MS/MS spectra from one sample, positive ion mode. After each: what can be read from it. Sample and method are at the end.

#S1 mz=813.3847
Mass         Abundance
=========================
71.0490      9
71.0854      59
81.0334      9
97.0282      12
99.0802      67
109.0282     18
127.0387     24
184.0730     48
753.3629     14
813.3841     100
Mass differences fit C2H4O2 to 753.3629. Fragments with one fitting formula: 127.0387 C6H7O3+, 109.0282 C6H5O2+, 99.0802 C6H11O+, 97.0282 C5H5O2+, 81.0334 C5H5O+, 71.0854 C5H11+, 71.0490 C4H7O+. Eluted at 7.8 min.

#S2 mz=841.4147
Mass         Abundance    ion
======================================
69.0334      6            C4H5O+
71.0854      26           C5H11+
97.0282      6            C5H5O2+
99.0802      35           C6H11O+
109.0282     6            C6H5O2+
127.0386     10           C6H7O3+
483.2188     6            C22H36NaO10+
683.3215     22           C32H52NaO14+
781.3945     6            C38H62NaO15+
841.4142     100          precursor
Tentative composition C40H66NaO17+. Eluted at 7.8 min.

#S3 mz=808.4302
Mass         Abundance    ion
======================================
71.0490      31           C4H7O+
71.0854      49           C5H11+
81.0333      8            C5H5O+
97.0282      5            C5H5O2+
99.0802      100          C6H11O+
109.0282     28           C6H5O2+
127.0387     29           C6H7O3+
184.0729     10
257.1013     10           C12H17O6+
285.1325     17           C14H21O6+
C38H66NO17+; most likely C38H62O17 as [M+NH4]+. No structure assigned. Eluted at 7.8 min.

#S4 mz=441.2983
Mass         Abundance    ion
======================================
69.0698      31           C5H9+
81.0697      20           C6H9+
93.0697      23           C7H9+
107.0853     19           C8H11+
145.1009     22           C11H13+
153.0906     29           C9H13O2+
196.0964     39
201.1633     85           C15H21+
219.1011     100          C13H15O3+
400.2470     36
Ion formula C28H41O4+; adduct and structure open. A better scan would help confirm this. Eluted at 7.8 min.

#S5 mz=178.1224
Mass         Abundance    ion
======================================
58.0653      16           C3H8N+
91.0539      8            C7H7+
105.0695     5            C8H9+
119.0489     36           C8H7O+
133.0646     6            C9H9O+
137.0596     6
150.0907     5            C9H12NO+
160.0388     5
161.0592     7
178.1222     100          precursor
C11H16NO+; most likely C11H15NO as [M+H]+. No structure assigned. Eluted at 7.8 min.

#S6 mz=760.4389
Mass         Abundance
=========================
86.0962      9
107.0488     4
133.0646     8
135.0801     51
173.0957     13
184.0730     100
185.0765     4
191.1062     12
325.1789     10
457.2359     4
Fragments with one fitting formula: 135.0801 C9H11O+, 86.0962 C5H12N+. Eluted at 7.9 min.

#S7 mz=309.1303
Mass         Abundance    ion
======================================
67.0542      4            C5H7+
69.0698      4            C5H9+
81.0698      6            C6H9+
93.0697      4            C7H9+
95.0853      5            C7H11+
99.0802      5            C6H11O+
109.1009     3            C8H13+
151.1112     4            C10H15O+
277.2157     7
309.1299     100          precursor
Tentative composition C14H22NaO6+. A better scan would help confirm this. Eluted at 7.9 min.

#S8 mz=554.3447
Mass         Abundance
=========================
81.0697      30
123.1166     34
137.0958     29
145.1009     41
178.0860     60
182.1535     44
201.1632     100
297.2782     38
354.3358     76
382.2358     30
Tentative formulas, best first: C26H53NO9P+ 0.14; C33H48NO6+ 0.12. Fragments with one fitting formula: 145.1009 C11H13+, 137.0958 C9H13O+, 123.1166 C9H15+, 81.0697 C6H9+. Eluted at 7.9 min.

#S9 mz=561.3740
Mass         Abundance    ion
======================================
67.0543      4            C5H7+
69.0699      5            C5H9+
81.0696      6            C6H9+
83.0854      4            C6H11+
93.0697      3            C7H9+
95.0854      7            C7H11+
109.1013     3            C8H13+
225.1092     48           C10H18NaO4+
337.2723     16           C21H37O3+
561.3757     100          precursor
Tentative composition C31H54NaO7+. Eluted at 7.9 min.

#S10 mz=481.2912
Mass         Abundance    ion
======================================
355.2232     33           C21H32NaO3+
356.2265     5
396.2494     2
481.2908     100          precursor
C28H42NaO5+; most likely C28H42O5 as [M+Na]+. No structure assigned. Class: Prenol lipids. Eluted at 7.9 min.
Ranked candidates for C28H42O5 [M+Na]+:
- 30% Chaxine B, CC(C)C(C)C=CC(C)C1CCC2C(=CC(=O)OC3(C)CCC(O)CC3=O)C(=O)CCC21C
- 5% CC(C)C(C)C=CC(C)C1CCC2C(=CC(=O)OC3CCC(C)(O)C(=O)C3)C(=O)CCC21C
- 65% other

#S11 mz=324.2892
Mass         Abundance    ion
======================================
62.0602      100          C2H8NO+
67.0542      7            C5H7+
69.0699      7            C5H9+
81.0697      10           C6H9+
83.0854      5            C6H11+
95.0853      11           C7H11+
97.1010      5            C7H13+
109.1010     6            C8H13+
282.2787     10           C18H36NO+
324.2893     19           precursor
Tentatively the lipid NAE 18:2 (C20H37NO2, [M+H]+). Eluted at 7.9 min.

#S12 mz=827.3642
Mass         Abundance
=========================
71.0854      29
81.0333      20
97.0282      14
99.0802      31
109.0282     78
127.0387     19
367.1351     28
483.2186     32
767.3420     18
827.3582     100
Mass differences fit C2H4O2 to 767.3420. Fragments with one fitting formula: 127.0387 C6H7O3+, 109.0282 C6H5O2+, 99.0802 C6H11O+, 97.0282 C5H5O2+, 81.0333 C5H5O+, 71.0854 C5H11+. Eluted at 7.9 min.

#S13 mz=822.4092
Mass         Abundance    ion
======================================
69.0334      3
71.0854      9            C5H11+
81.0333      8            C5H5O+
97.0282      6            C5H5O2+
99.0802      19           C6H11O+
109.0282     100          C6H5O2+
127.0387     18           C6H7O3+
139.0386     6            C7H7O3+
169.0491     16           C8H9O4+
201.1482     4            C11H21O3+
C38H64NO18+; most likely C38H60O18 as [M+NH4]+. No structure assigned. Eluted at 8.0 min.

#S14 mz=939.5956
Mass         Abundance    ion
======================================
355.2232     19           C21H32NaO3+
356.2267     2
481.2909     100          C28H42NaO5+
482.2943     13
Tentative composition C56H84NaO10+. Another ion of the same compound would help confirm this. Eluted at 8.0 min.

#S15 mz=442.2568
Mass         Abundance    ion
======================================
69.0698      24           C5H9+
81.0697      17           C6H9+
105.0697     20           C8H9+
107.0853     21           C8H11+
145.1009     28           C11H13+
178.0858     63           C10H12NO2+
196.0964     24           C10H14NO3+
201.1633     100          C15H21+
382.2366     36           C24H32NO3+
400.2473     21           C24H34NO4+
C26H36NO5+; most likely C26H35NO5 as [M+H]+. No structure assigned. Eluted at 8.0 min.

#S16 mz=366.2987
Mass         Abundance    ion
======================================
62.0602      11           C2H8NO+
81.0697      6            C6H9+
86.0598      20           C4H8NO+
87.0439      7            C4H7O2+
95.0853      6            C7H11+
104.0703     14           C4H10NO2+
177.0518     23
306.2783     100          C20H36NO+
307.2823     13
324.2888     7            C20H38NO2+
C22H40NO3+; most likely C22H39NO3 as [M+H]+. No structure assigned. Class: Fatty Acyls. Eluted at 8.0 min.
Ranked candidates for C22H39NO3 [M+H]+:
- 22% CCCCCC=CCC=CCCCCCCCC(=O)NCCOC(C)=O (in silico)
- 78% other

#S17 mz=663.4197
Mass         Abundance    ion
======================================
105.0697     13           C8H9+
163.0361     9            C7H8NaO3+
335.2182     46           C18H32NaO4+
383.1394     9
439.2019     10
495.2643     17
523.3743     59           C32H52NaO4+
524.3773     11
551.3270     8
663.4193     100          precursor
Tentative composition C39H60NaO7+. Another ion of the same compound would help confirm this. Eluted at 8.0 min.

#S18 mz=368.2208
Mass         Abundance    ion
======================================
69.0698      15           C5H9+
84.0806      24           C5H10N+
95.0853      14           C7H11+
102.0911     100          C5H12NO+
163.1477     13           C12H19+
177.0518     30
178.0858     100          C10H12NO2+
187.1477     18           C14H19+
311.2936     99
368.2210     54           precursor
Tentative composition C23H30NO3+. Another ion of the same compound would help confirm this. Eluted at 8.0 min.

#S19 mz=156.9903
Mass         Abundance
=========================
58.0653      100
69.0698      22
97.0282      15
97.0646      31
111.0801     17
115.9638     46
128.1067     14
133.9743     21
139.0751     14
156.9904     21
No annotation. Eluted at 8.0 min.

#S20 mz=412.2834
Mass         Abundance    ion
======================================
69.0698      10           C5H9+
143.0851     10           C11H11+
170.1170     17           C9H16NO2+
182.1170     70           C10H16NO2+
196.0962     10           C10H14NO3+
213.1632     14           C16H21+
214.1067     100
225.1632     10           C17H21+
394.2727     23           C26H36NO2+
412.2832     51           precursor
Ion formula C26H38NO3+; adduct and structure open. Class: Prenol lipids. Eluted at 8.0 min.

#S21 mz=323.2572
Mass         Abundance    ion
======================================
62.0601      42
69.0698      34           C5H9+
81.0697      31           C6H9+
83.0853      31           C6H11+
95.0853      29           C7H11+
97.1010      30           C7H13+
109.1010     19           C8H13+
151.1114     21           C10H15O+
277.2156     40           C18H29O2+
282.2784     100
C20H35O3+; most likely C20H34O3 as [M+H]+. No structure assigned. Eluted at 8.1 min.

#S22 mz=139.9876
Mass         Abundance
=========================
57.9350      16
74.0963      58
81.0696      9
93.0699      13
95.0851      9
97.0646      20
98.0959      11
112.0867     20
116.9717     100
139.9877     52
Likely inorganic or metal-containing ion. A better scan would help confirm this. Eluted at 8.1 min.

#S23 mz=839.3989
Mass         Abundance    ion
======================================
69.0698      15           C5H9+
71.0854      54           C5H11+
81.0333      9            C5H5O+
97.0283      12           C5H5O2+
99.0802      65           C6H11O+
104.1067     9
109.0282     16           C6H5O2+
127.0387     22           C6H7O3+
779.3748     13
839.3990     100          precursor
C40H64NaO17+; most likely C40H64O17 as [M+Na]+. No structure assigned. Another ion of the same compound would help confirm this. Eluted at 8.1 min.

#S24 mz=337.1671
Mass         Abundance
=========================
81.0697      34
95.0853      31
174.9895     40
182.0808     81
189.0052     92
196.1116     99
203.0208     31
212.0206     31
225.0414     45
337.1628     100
Likely calcium adduct ion: CaC15H27N3O3+. Eluted at 8.1 min.

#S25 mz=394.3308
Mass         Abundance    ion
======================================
69.0698      19           C5H9+
81.0697      11           C6H9+
86.0962      100          C5H12N+
95.0853      9            C7H11+
132.1016     77           C6H14NO2+
143.0852     8            C11H11+
182.1172     43           C10H16NO2+
213.1633     13           C16H21+
225.1633     9
350.2102     10
C24H44NO3+; most likely C24H43NO3 as [M+H]+. No structure assigned. Class: Carboxylic acids and derivatives. Eluted at 8.1 min.

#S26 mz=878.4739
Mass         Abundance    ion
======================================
71.0854      50           C5H11+
81.0333      7            C5H5O+
97.0282      4
99.0802      100          C6H11O+
100.0835     4
109.0282     18           C6H5O2+
127.0386     24           C6H7O3+
141.0907     14           C8H13O2+
187.0596     3
285.1325     30           C14H21O6+
Tentative composition C42H72NO18+. Eluted at 8.1 min.

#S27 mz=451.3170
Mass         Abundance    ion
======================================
57.0701      2            C4H9+
89.0595      5
133.0857     3
149.0570     5            C7H10NaO2+
150.0648     12
151.0727     2            C7H12NaO2+
323.2327     2            C21H32NaO+
324.2411     7            C21H33NaO+•
325.2475     3
451.3172     100          precursor
C28H44NaO3+; most likely C28H44O3 as [M+Na]+. No structure assigned. Eluted at 8.1 min.

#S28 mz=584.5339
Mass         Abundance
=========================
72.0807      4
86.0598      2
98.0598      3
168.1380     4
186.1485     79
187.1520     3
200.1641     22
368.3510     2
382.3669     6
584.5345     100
Tentative formulas, best first: C34H70N3O4+ 0.23. Eluted at 8.1 min.

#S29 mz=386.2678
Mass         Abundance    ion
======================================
149.0739     29
170.1171     47           C9H16NO2+
173.1320     30           C13H17+
187.1477     14           C14H19+
191.1790     16           C14H23+
196.1328     26           C11H18NO2+
214.1068     100
310.2730     26
368.2577     55           C24H34NO2+
386.2687     88           precursor
C24H36NO3+; most likely C24H35NO3 as [M+H]+. No structure assigned. Eluted at 8.1 min.

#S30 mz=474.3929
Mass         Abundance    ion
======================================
69.0698      93           C5H9+
81.0698      35           C6H9+
83.0853      32           C6H11+
161.1319     43           C12H17+
229.0679     70
255.2102     100          C19H27+
273.0576     56
315.2308     93           C21H31O2+
411.3251     31           C28H43O2+
457.3292     34
C30H52NO3+; most likely C30H48O3 as [M+NH4]+. No structure assigned. Eluted at 8.1 min.

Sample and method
Sample origin: Alternaria
Instrument: Q Exactive
Method: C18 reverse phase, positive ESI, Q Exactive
Material: fungal culture extract
Time: 3 weeks
Extract: ethyl acetate
Dataset: Chemical and Genetic Fungal Diversity
